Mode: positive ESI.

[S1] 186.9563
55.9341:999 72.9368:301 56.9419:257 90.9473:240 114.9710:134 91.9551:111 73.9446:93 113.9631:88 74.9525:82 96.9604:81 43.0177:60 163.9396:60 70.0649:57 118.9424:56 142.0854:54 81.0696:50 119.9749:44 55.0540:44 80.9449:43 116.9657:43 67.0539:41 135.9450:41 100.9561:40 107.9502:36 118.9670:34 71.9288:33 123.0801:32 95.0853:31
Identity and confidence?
Reads as inorganic or metal-containing ion. Retention 5.6 min. CE 35.

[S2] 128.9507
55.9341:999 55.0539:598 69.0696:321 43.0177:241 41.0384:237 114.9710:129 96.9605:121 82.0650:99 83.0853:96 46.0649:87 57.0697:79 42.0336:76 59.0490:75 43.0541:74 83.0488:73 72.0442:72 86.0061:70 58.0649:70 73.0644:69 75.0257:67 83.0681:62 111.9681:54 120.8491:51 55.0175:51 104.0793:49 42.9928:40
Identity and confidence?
No confident formula. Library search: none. Retention 5.6 min. CE 35.

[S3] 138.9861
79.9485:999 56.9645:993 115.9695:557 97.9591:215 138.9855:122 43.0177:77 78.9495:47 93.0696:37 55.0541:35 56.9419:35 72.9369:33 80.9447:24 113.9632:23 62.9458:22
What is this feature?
Reads as inorganic or metal-containing ion. Retention 5.7 min. CE 35.

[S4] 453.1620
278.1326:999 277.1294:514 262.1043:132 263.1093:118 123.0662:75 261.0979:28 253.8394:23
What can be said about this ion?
Ion formula probably C19H25N4O9+. This scan alone may not settle the call. Retention 5.7 min. CE 35.

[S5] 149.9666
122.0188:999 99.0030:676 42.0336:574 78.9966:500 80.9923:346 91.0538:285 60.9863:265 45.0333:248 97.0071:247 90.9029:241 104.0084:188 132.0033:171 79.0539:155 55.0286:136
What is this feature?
No confident formula. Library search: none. Retention 5.7 min. CE 35.

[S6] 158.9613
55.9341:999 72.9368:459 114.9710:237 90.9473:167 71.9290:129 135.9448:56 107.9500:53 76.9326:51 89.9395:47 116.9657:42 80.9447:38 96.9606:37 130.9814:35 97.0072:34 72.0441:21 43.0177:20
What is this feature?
Reads as inorganic or metal-containing ion. Retention 5.7 min. CE 35.

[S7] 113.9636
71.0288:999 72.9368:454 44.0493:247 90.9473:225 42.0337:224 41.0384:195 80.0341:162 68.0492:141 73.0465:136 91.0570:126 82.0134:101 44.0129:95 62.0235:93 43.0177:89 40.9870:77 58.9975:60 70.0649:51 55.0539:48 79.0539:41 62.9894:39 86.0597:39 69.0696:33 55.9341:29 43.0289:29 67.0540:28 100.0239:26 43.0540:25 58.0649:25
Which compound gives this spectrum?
No confident formula. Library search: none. Retention 5.7 min. CE 35.

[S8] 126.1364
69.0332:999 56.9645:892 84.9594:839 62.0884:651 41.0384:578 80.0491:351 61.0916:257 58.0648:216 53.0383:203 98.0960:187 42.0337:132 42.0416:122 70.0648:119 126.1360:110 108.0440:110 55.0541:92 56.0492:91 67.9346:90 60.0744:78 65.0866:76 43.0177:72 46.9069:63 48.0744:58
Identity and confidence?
No confident formula. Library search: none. The spectrum may be mixed. Retention 5.7 min. CE 35.

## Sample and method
Sample origin: Homo sapiens
Mass spectrometer: Thermo Orbitrap Fusion Lumos Tribrid
This injection: treatment: CD19 CAR T cell therapy; material: bone marrow serum; time: day 28 after CAR T infusion; clinical group: leukemia, short-term responder to CD19 CAR T therapy; method: reversed-phase positive; sample source: Bone marrow serum
Title: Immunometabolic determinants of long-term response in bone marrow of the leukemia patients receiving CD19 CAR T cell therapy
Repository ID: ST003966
